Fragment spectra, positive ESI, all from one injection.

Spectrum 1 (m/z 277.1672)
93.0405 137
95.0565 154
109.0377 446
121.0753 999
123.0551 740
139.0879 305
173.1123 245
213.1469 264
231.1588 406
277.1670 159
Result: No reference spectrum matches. Formula: undetermined. Small ions: 123.0551 C6H7N2O+. tR 237 s.

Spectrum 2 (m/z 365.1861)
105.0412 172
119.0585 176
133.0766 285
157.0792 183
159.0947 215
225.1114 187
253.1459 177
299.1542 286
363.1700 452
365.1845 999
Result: Ion formula probably C22H25N2O3+. A better scan would help confirm this. tR 200 s.

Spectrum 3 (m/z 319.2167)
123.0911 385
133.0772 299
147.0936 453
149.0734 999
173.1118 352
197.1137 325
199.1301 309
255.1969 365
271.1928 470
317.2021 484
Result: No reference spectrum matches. Formula: undetermined. tR 258 s.

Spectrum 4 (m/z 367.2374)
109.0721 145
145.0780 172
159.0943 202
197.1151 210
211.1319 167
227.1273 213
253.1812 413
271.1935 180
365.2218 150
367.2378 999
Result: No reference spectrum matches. Formula: undetermined. tR 257 s.

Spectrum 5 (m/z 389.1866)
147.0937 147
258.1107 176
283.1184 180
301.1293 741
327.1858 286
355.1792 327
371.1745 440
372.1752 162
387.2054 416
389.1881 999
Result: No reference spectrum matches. Formula: undetermined. Neutral losses: H2O to 371.1745. tR 249 s.

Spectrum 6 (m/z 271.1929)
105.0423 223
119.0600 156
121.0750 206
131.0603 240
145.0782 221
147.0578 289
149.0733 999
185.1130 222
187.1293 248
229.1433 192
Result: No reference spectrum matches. Formula: undetermined. Small ions: 131.0603 C8H7N2+, 119.0600 C7H7N2+. tR 261 s.

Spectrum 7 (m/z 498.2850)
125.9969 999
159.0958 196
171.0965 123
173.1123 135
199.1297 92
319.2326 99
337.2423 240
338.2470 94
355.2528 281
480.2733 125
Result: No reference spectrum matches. Formula: undetermined. Neutral losses: H2O to 480.2733. tR 223 s.

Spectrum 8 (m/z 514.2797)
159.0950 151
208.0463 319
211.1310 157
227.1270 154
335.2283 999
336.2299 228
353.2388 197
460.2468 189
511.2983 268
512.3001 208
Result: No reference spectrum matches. Formula: undetermined. Neutral losses: 3 H2O to 460.2468. tR 209 s.

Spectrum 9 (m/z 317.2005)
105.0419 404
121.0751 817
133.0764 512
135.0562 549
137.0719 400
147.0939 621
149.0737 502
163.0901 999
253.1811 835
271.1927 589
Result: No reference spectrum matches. Formula: undetermined. tR 220 s.

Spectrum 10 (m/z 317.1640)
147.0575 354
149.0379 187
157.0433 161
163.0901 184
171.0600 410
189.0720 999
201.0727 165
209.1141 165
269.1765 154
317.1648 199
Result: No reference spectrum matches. Formula: undetermined. tR 231 s.

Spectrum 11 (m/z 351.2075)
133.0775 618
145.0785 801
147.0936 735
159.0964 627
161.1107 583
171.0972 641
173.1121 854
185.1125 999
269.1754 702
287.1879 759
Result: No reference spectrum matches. Formula: undetermined. tR 226 s.

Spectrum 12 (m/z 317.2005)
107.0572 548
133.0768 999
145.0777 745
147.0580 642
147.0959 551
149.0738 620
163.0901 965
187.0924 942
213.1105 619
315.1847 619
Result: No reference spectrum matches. Formula: undetermined. tR 253 s.

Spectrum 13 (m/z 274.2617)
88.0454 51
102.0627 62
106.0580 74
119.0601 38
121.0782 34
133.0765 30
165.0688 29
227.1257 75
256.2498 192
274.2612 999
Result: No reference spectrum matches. Formula: undetermined. Neutral losses: H2O to 256.2498. tR 254 s.

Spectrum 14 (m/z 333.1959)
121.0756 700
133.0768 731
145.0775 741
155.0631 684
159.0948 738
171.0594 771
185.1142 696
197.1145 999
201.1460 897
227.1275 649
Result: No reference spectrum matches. Formula: undetermined. Small ions: 121.0756 C7H9N2+. tR 232 s.

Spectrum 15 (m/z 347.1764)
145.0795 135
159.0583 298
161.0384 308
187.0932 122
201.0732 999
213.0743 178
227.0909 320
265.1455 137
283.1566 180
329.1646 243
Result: Ion formula probably C22H23N2O2+. Another ion of the same compound would help confirm this. Much of the strong signal is not assigned to this ion. tR 213 s.

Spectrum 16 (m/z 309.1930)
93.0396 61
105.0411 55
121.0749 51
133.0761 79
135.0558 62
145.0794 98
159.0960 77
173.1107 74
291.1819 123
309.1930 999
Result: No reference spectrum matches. Formula: undetermined. Neutral losses: H2O to 291.1819. tR 206 s.

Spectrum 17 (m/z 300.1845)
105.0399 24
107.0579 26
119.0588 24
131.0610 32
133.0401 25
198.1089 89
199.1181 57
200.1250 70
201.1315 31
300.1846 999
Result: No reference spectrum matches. Formula: undetermined. tR 202 s.

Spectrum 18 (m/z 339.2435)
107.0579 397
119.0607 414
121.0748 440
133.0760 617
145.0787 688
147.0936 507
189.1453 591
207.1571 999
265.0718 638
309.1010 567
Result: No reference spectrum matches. Formula: undetermined. Small ions: 119.0607 C7H7N2+. tR 206 s.

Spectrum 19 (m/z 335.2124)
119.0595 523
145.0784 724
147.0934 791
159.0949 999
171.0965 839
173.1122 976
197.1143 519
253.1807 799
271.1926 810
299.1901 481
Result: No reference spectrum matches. Formula: undetermined. Neutral losses: 2 H2O to 299.1901. tR 236 s.

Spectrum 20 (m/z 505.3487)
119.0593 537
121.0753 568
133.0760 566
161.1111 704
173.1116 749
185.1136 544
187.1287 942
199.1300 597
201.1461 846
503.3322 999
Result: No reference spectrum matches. Formula: undetermined. tR 253 s.

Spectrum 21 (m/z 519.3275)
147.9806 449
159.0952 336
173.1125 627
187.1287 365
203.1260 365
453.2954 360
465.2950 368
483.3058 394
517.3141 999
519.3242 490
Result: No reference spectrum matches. Formula: undetermined. Neutral losses: 2 H2O to 483.3058, 3 H2O to 465.2950. tR 224 s.

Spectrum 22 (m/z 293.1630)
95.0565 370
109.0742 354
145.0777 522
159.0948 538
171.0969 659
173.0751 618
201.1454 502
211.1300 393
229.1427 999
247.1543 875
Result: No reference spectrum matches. Formula: undetermined. tR 218 s.

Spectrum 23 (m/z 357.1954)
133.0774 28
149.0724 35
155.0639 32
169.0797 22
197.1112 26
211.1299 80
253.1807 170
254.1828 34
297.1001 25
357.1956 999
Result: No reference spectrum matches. Formula: undetermined. tR 258 s.

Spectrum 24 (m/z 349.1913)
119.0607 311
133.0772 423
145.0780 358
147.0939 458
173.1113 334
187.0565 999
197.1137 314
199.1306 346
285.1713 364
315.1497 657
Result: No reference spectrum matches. Formula: undetermined. Small ions: 119.0607 C7H7N2+. tR 248 s.

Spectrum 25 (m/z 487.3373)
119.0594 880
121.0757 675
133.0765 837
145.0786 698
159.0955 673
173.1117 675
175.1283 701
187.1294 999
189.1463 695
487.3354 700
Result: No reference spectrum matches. Formula: undetermined. Small ions: 121.0757 C7H9N2+. tR 251 s.

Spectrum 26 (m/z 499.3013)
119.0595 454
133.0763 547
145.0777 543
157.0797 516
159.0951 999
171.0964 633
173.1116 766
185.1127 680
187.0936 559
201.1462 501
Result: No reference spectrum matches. Formula: undetermined. tR 210 s.

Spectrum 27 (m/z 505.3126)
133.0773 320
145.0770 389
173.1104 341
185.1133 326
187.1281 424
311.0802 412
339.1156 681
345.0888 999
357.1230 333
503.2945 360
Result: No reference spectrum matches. Formula: undetermined. tR 215 s.

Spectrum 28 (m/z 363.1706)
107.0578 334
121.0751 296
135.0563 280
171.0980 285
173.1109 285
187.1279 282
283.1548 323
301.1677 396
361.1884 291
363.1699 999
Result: Main product ions: 135.0563 C7H7N2O+, 121.0751 C7H9N2+. Ion formula probably C22H23N2O3+. tR 203 s.

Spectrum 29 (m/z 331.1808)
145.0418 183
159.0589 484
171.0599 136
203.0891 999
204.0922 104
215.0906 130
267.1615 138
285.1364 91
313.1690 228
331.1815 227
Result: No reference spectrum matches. Formula candidates: C14H27N4O3S+ 0.49. Neutral losses: H2O to 313.1690. tR 240 s.

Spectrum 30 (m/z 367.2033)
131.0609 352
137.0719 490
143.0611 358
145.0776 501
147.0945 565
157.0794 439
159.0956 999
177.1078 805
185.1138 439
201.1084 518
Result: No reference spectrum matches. Formula: undetermined. tR 244 s.

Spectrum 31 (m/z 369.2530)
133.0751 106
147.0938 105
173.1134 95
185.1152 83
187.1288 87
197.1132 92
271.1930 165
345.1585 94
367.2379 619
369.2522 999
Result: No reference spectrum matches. Formula: undetermined. tR 256 s.

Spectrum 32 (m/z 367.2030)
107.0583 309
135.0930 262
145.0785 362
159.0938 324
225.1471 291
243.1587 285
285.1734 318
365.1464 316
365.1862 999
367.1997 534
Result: Composition C22H27N2O3+; not identified further. A better scan would help confirm this. tR 202 s.

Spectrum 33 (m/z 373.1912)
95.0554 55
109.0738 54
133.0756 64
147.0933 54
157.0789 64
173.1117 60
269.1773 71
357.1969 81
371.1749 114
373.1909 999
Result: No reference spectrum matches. Formula: undetermined. tR 235 s.

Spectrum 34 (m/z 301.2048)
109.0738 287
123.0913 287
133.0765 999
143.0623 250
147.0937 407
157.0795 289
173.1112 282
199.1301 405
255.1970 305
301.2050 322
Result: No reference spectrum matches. Formula: undetermined. Small ions: 123.0913 C7H11N2+. tR 256 s.

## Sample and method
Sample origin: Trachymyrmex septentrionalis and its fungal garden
MS platform: impact HD
Latitude and longitude as deposited: 39.92 N, 74.52 W
Extract: dichloromethane:methanol 2:1
Material: fungus garden
Dataset: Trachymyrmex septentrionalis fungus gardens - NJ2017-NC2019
